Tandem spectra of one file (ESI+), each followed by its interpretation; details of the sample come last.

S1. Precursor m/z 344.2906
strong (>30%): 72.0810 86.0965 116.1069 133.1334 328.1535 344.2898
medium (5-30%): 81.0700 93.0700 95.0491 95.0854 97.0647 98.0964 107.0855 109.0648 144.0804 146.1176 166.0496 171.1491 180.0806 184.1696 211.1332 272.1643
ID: Fragments with one fitting formula: 144.0804 C10H10N+, 133.1334 C6H17N2O+, 107.0855 C8H11+, 98.0964 C6H12N+, 95.0854 C7H11+, 93.0700 C7H9+, 86.0965 C5H12N+, 81.0700 C6H9+, 72.0810 C4H10N+. Formula candidates: C18H38N3O3+, score 0.19. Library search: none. Retention time: 2.7 min.

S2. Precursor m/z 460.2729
strong (>30%): 104.0527 [C4H10NS+] 133.0316 [C5H9O2S+] 150.0583 [C5H12NO2S+]
medium (5-30%): 56.0500 [C3H6N+] 70.0654 [C4H8N+] 86.0964 [C5H12N+] 102.0546 [C4H8NO2+]
weak (<5%): 72.0810 [C4H10N+] 107.0855 [C8H11+] 125.0958 [C8H13O+] 151.0614
ID: Likely formula C23H41NO6S ([M+H]+, ion C23H42NO6S+). Class: Carboxylic acids and derivatives. Retention time: 2.8 min.

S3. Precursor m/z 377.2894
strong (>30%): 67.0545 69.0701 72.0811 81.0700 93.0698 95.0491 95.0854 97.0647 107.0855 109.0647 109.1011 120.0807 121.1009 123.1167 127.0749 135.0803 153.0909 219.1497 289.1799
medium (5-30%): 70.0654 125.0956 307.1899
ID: Fragments with one fitting formula: 123.1167 C9H15+, 120.0807 C8H10N+, 109.1011 C8H13+, 107.0855 C8H11+, 95.0854 C7H11+, 93.0698 C7H9+, 81.0700 C6H9+, 72.0811 C4H10N+, 70.0654 C4H8N+, 69.0701 C5H9+, 67.0545 C5H7+. Formula candidates: C21H37N4O2+, score 0.13. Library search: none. Retention time: 2.7 min.

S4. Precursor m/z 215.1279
strong (>30%): 109.1011 [C8H13+] 133.1010 [C10H13+ loss of CH6O4] 151.1116 [C10H15O+ loss of CH2O2 + H2O] 215.1274 [C11H19O4+ precursor]
medium (5-30%): 67.0545 [C5H7+] 81.0700 [C6H9+] 91.0541 [C7H7+] 93.0699 [C7H9+] 105.0698 [C8H9+] 107.0855 [C8H11+] 123.1169 [C9H15+ loss of C2H4O4] 134.1042 152.1147 161.0962 [C11H13O+ loss of 3 H2O] 169.1224 [C10H17O2+ loss of CH2O2] 179.1066 [C11H15O2+ loss of 2 H2O] 197.1171 [C11H17O3+ loss of H2O]
weak (<5%): 69.0701 [C5H9+] 83.0491 [C5H7O+] 119.0853 [C9H11+ loss of C2H8O4] 143.0851 [C11H11+ loss of H8O4]
ID: Tentatively the lipid FA 11:2;O2 (C11H18O4, [M+H]+). Retention time: 2.7 min.

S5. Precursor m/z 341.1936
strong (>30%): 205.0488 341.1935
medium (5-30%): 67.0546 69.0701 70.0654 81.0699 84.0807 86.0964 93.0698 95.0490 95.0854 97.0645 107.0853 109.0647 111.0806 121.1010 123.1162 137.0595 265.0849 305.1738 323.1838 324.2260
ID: Precursor loses H2O to 323.1838, 2 H2O to 305.1738. Fragments with one fitting formula: 123.1162 C9H15+, 107.0853 C8H11+, 95.0854 C7H11+, 93.0698 C7H9+, 86.0964 C5H12N+, 84.0807 C5H10N+, 81.0699 C6H9+, 70.0654 C4H8N+, 69.0701 C5H9+, 67.0546 C5H7+. Formula: undetermined. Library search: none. Retention time: 2.8 min.

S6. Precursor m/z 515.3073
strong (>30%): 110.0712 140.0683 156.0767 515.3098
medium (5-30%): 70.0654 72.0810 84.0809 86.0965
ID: Fragments with one fitting formula: 86.0965 C5H12N+, 84.0809 C5H10N+, 72.0810 C4H10N+, 70.0654 C4H8N+. Formula: undetermined. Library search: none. Retention time: 2.7 min.

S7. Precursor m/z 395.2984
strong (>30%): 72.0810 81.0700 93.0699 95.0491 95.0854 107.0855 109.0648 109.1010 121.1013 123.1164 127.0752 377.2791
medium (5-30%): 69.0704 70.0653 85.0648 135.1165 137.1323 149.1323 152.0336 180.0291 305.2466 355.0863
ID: Fragments with one fitting formula: 149.1323 C11H17+, 137.1323 C10H17+, 135.1165 C10H15+, 123.1164 C9H15+, 109.1010 C8H13+, 107.0855 C8H11+, 95.0854 C7H11+, 93.0699 C7H9+, 81.0700 C6H9+, 72.0810 C4H10N+, 70.0653 C4H8N+, 69.0704 C5H9+. Formula: undetermined. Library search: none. Retention time: 2.7 min.

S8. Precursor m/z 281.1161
strong (>30%): 107.0490 [C7H7O+] 281.1161 [C18H17O3+ precursor]
medium (5-30%): 108.0524 133.0646 [C9H9O+] 145.0646 [C10H9O+] 161.0596 [C10H9O2+] 187.0751 [C12H11O2+ loss of C6H6O] 219.0806 [C16H11O+ loss of C2H6O2] 237.0905 [C16H13O2+ loss of C2H4O] 239.1062 [C16H15O2+ loss of C2H2O] 259.0457 263.0700 263.1058 [C18H15O2+ loss of H2O]
weak (<5%): 84.0808 134.0683 159.0802 [C11H11O+] 188.0781 238.0933 264.1095
ID: Ion formula C18H17O3+; adduct and structure open. Retention time: 2.7 min.
Chance of each structure: Enterolactone, O=C1OCC(Cc2cccc(O)c2)C1Cc1cccc(O)c1 as [M+H-H2O]+: 24%; O=CC(=Cc1ccc(O)cc1)CC=Cc1ccc(O)cc1 as [M+H]+: 9%; not listed: 67%

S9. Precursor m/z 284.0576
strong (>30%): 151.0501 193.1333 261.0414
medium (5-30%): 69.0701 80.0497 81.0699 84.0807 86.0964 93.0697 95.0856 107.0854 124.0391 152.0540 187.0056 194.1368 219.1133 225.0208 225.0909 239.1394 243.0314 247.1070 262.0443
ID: Fragments with one fitting formula: 107.0854 C8H11+, 95.0856 C7H11+, 93.0697 C7H9+, 84.0807 C5H10N+, 81.0699 C6H9+, 80.0497 C5H6N+, 69.0701 C5H9+. Formula: undetermined. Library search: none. Retention time: 2.7 min.

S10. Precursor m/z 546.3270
strong (>30%): 70.0654 [C4H8N+] 86.0964 [C5H12N+] 187.1075 [C8H15N2O3+]
medium (5-30%): 72.0809 [C4H10N+] 120.0807 [C8H10N+] 188.1114 219.1494 [C13H19N2O+] 247.1438 [C14H19N2O2+] 300.1917 [C14H26N3O4+]
weak (<5%): 466.2910 [C24H40N3O6+ loss of C4H4N2]
ID: Likely formula C28H43N5O6 ([M+H]+, ion C28H44N5O6+). Class: Polypeptides. Retention time: 2.7 min.

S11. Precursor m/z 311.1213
strong (>30%): 152.0342 [C7H6NO3+] 180.0290 [C8H6NO4+]
medium (5-30%): 80.0496 [C5H6N+] 86.0965 [C5H12N+] 122.0235 [C6H4NO2+] 151.0502 [C7H7N2O2+] 153.0378 179.0452 [C8H7N2O3+] 181.0328 193.1334 [C11H17N2O+] 219.1127 [C12H15N2O2+ loss of C2H4O4] 239.1390 [C12H19N2O3+ loss of C2O3] 247.0750 247.1075 [C13H15N2O3+ loss of CH2O2 + H2O] 265.0857 265.1180 [C13H17N2O4+ loss of CH2O2]
weak (<5%): 69.0701 [C5H9+] 107.0491 [C7H7O+] 246.0731
ID: Likely formula C14H18N2O6 ([M+H]+, ion C14H19N2O6+). This scan alone may not settle the call. Retention time: 2.7 min.

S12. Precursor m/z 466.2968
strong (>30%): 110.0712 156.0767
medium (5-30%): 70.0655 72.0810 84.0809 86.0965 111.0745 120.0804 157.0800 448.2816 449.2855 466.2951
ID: Fragments with one fitting formula: 120.0804 C8H10N+, 86.0965 C5H12N+, 84.0809 C5H10N+, 72.0810 C4H10N+, 70.0655 C4H8N+. Formula: undetermined. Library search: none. Retention time: 2.7 min.

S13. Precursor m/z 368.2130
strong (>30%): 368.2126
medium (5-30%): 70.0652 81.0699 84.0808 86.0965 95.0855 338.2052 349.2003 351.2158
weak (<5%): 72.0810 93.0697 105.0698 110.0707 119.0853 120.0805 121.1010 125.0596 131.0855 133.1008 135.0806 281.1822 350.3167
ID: Fragments with one fitting formula: 133.1008 C10H13+, 131.0855 C10H11+, 120.0805 C8H10N+, 119.0853 C9H11+, 105.0698 C8H9+, 95.0855 C7H11+, 93.0697 C7H9+, 86.0965 C5H12N+, 84.0808 C5H10N+, 81.0699 C6H9+, 72.0810 C4H10N+, 70.0652 C4H8N+. Formula: undetermined. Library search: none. Retention time: 2.7 min.

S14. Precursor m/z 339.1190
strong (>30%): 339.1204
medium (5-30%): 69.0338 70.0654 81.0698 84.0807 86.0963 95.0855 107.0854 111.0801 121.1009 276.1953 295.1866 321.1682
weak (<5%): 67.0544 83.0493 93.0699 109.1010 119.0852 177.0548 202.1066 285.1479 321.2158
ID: Fragments with one fitting formula: 119.0852 C9H11+, 109.1010 C8H13+, 107.0854 C8H11+, 95.0855 C7H11+, 93.0699 C7H9+, 86.0963 C5H12N+, 84.0807 C5H10N+, 81.0698 C6H9+, 70.0654 C4H8N+, 67.0544 C5H7+. Formula: undetermined. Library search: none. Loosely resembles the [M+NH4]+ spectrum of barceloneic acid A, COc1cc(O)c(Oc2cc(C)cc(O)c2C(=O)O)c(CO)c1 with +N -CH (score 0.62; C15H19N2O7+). Retention time: 2.7 min.

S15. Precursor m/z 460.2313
strong (>30%): 221.0807 [C12H13O4+]
medium (5-30%): 70.0653 [C4H8N+] 84.0809 [C5H10N+] 86.0964 [C5H12N+] 118.0861 [C5H12NO2+] 120.0807 [C8H10N+] 137.0596 [C8H9O2+] 222.0837 401.1574 [C22H25O7+ loss of C3H9N]
weak (<5%): 72.0809 [C4H10N+] 152.0335 [C7H6NO3+] 177.0543 [C10H9O3+]
ID: Ion formula probably C25H34NO7+. Retention time: 2.7 min.
Chance of each structure for C25H34NO7 [M]+: COc1cc(CC(CO)Oc2ccc(C=CC(=O)OCC[N+](C)(C)C)cc2OC)ccc1O (in silico): 11%; not listed: 89%

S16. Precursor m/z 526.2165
strong (>30%): 86.0965 [C5H12N+] 353.1129 [C19H17N2O5+] 494.1919 [C26H28N3O7+ loss of CH4O]
medium (5-30%): 70.0653 [C4H8N+] 72.0810 [C4H10N+] 84.0808 [C5H10N+] 116.0702 [C5H10NO2+] 120.0807 [C8H10N+] 140.0697 [C7H10NO2+] 279.1104 [C14H17NO5+•] 293.0907 [C17H13N2O3+] 295.1055 313.1161 325.1186 [C18H17N2O4+] 335.1012 [C19H15N2O4+] 354.1160 385.1394 [C20H21N2O6+] 495.1952
weak (<5%): 204.0647 [C11H10NO3+] 206.0809 [C11H12NO3+] 265.0956 [C16H13N2O2+] 326.1221
ID: Ion formula probably C27H32N3O8+. Retention time: 2.8 min.

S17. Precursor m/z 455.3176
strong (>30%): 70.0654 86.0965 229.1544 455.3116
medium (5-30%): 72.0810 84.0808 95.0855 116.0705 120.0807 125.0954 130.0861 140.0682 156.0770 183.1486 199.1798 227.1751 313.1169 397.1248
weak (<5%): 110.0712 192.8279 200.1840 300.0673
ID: Fragments with one fitting formula: 120.0807 C8H10N+, 116.0705 C5H10NO2+, 95.0855 C7H11+, 86.0965 C5H12N+, 84.0808 C5H10N+, 72.0810 C4H10N+, 70.0654 C4H8N+. Formula: undetermined. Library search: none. Retention time: 2.8 min.

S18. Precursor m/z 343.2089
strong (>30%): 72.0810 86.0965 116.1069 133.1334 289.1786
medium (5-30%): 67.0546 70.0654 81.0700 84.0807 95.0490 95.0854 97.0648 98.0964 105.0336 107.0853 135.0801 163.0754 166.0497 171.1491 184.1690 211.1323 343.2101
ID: Precursor loses 3 H2O to 289.1786. Fragments with one fitting formula: 133.1334 C6H17N2O+, 107.0853 C8H11+, 98.0964 C6H12N+, 95.0854 C7H11+, 86.0965 C5H12N+, 84.0807 C5H10N+, 81.0700 C6H9+, 72.0810 C4H10N+, 70.0654 C4H8N+, 67.0546 C5H7+. Formula candidates: C14H27N6O4+, score 0.10. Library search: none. Retention time: 2.7 min.

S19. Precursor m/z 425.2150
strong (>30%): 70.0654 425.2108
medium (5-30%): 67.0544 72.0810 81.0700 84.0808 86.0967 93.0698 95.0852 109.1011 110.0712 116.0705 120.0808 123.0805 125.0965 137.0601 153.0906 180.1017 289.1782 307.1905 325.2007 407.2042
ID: Precursor loses H2O to 407.2042. Fragments with one fitting formula: 120.0808 C8H10N+, 116.0705 C5H10NO2+, 109.1011 C8H13+, 95.0852 C7H11+, 93.0698 C7H9+, 86.0967 C5H12N+, 84.0808 C5H10N+, 81.0700 C6H9+, 72.0810 C4H10N+, 70.0654 C4H8N+, 67.0544 C5H7+. Formula: undetermined. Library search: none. Retention time: 2.8 min.

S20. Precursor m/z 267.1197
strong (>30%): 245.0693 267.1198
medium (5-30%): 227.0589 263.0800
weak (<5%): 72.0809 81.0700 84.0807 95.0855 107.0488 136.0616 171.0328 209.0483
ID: Ion formula probably C12H20NaO5+. This spectrum alone may not be enough to confirm it. Retention time: 2.8 min.

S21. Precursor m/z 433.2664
strong (>30%): 433.2675 [C24H37N2O5+ precursor]
medium (5-30%): 70.0654 [C4H8N+] 72.0810 [C4H10N+] 81.0701 [C6H9+] 86.0963 [C5H12N+] 120.0809 [C8H10N+] 123.0551 [C6H7N2O+] 397.3059 415.2560 [C24H35N2O4+ loss of H2O] 415.3173
weak (<5%): 69.0702 [C5H9+] 84.0807 [C5H10N+] 95.0855 [C7H11+] 105.0699 [C8H9+] 109.0650 [C7H9O+] 109.1014 [C8H13+] 116.0704 [C5H10NO2+] 133.1010 [C10H13+] 238.1798 [C14H24NO2+] 243.1339 [C11H19N2O4+] 335.2234 [C20H31O4+ loss of C4H6N2O] 353.2337 [C20H33O5+ loss of C4H4N2]
ID: Ion formula probably C24H37N2O5+. This scan alone may not settle the call. Retention time: 2.8 min.

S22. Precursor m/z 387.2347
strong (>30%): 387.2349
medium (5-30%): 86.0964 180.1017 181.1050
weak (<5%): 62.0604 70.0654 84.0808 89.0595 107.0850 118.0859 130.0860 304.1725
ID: Fragments with one fitting formula: 118.0859 C5H12NO2+, 89.0595 C4H9O2+, 86.0964 C5H12N+, 84.0808 C5H10N+, 70.0654 C4H8N+, 62.0604 C2H8NO+. Formula: undetermined. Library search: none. Retention time: 2.7 min.

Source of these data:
Source: Mus musculus
Mass spectrometer: Q Exactive
Sample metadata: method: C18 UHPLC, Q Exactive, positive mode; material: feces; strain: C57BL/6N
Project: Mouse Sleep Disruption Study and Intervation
Tags: Sleep Disruption
Accession: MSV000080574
